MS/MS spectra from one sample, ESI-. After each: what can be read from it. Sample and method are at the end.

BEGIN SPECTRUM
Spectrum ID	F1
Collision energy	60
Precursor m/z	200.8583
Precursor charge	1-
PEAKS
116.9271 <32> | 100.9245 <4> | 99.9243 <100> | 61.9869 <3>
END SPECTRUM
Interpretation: Likely inorganic or metal-containing ion. (p = 0.80). Eluted at 9.9 min.

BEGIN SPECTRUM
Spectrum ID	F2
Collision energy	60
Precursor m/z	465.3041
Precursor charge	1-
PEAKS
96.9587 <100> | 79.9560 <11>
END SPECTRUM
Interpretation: Composition C27H45O4S-; not identified further. Eluted at 8.9 min.

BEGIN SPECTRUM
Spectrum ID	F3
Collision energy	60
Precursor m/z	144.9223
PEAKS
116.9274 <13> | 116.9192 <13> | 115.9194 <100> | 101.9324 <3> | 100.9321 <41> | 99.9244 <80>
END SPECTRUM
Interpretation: Likely inorganic or metal-containing ion. (p = 0.80). Eluted at 9.5 min.

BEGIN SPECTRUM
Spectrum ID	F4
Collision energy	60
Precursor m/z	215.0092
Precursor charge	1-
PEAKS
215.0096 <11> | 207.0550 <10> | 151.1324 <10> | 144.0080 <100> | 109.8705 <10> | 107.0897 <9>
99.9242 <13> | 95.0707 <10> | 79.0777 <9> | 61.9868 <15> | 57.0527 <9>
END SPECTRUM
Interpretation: Likely inorganic or metal-containing ion. A better scan would help confirm this. (p = 0.78). Eluted at 9.5 min.

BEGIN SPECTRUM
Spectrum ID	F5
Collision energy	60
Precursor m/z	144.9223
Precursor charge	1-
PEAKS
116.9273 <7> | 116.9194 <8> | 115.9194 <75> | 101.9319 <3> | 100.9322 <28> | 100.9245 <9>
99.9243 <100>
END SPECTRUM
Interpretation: Likely inorganic or metal-containing ion. (p = 0.80). Eluted at 9.7 min.

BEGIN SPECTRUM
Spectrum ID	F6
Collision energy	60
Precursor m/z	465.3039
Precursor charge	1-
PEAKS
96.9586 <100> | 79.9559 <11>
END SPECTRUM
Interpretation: [M-H]- of C27H46O4S; best candidate, uncertain: cholesterol sulfate, CC(C)CCCC(C)C1CCC2C3CC=C4CC(OS(=O)(=O)O)CCC4(C)C3CCC12C. Eluted at 9.1 min.

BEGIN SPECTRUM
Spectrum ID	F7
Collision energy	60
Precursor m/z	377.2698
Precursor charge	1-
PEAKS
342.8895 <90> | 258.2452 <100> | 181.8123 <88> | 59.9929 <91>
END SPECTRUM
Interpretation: Ion formula probably C23H37O4-. Much of the strong signal is not assigned to this ion. Eluted at 9.0 min.

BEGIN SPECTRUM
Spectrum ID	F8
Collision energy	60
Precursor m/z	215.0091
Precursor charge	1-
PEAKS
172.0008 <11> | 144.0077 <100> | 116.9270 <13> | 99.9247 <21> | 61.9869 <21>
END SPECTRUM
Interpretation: Likely inorganic or metal-containing ion. (p = 0.80). Eluted at 9.7 min.

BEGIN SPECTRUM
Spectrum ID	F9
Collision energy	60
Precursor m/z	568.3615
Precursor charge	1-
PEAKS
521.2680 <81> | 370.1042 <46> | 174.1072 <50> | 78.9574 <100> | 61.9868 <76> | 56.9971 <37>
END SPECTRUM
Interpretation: Ion formula probably C27H55NO9P-. Much of the strong signal is not assigned to this ion. Eluted at 9.8 min.

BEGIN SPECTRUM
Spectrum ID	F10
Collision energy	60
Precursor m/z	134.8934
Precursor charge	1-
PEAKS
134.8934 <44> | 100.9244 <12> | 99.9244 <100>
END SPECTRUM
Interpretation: Likely inorganic or metal-containing ion. A better scan would help confirm this. (p = 0.78). Eluted at 9.7 min.

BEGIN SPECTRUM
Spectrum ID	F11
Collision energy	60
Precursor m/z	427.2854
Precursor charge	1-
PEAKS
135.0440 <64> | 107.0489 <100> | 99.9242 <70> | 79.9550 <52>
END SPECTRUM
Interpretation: Ion formula probably C27H39O4-. Eluted at 9.9 min.

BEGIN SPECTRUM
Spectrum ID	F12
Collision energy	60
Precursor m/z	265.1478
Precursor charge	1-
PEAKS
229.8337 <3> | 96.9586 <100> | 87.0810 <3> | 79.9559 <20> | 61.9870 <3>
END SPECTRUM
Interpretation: Ion formula probably C12H25O4S-. A better scan would help confirm this. Eluted at 8.9 min.

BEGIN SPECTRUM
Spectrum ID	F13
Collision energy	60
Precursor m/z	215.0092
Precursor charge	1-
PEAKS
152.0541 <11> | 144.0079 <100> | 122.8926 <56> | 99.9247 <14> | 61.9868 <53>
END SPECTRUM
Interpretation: Likely inorganic or metal-containing ion. (p = 0.80). Eluted at 8.8 min.

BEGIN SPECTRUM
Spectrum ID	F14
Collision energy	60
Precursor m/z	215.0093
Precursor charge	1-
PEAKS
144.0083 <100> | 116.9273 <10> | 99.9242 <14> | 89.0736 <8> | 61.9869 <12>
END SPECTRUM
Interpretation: Likely inorganic or metal-containing ion. (p = 0.80). Eluted at 9.0 min.

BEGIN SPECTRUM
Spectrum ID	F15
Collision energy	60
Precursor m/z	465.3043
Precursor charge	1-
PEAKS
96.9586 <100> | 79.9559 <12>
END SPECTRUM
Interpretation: Composition C27H45O4S-; not identified further. Eluted at 9.6 min.

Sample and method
Species: Rattus norvegicus
Mass spectrometer: Thermo Q Exactive Orbitrap
Preparation in this study: Feces (100 mg) extracted with 75% methanol, sonicated, centrifuged and filtered; reversed-phase UPLC HSS T3 column, Thermo Q Exactive Orbitrap.
Material: feces
Dose: 0.07875 g/kg body weight
Time: 2 weeks
Health: CCl4-induced liver fibrosis
Treatment: Rhododendron molle extract
Data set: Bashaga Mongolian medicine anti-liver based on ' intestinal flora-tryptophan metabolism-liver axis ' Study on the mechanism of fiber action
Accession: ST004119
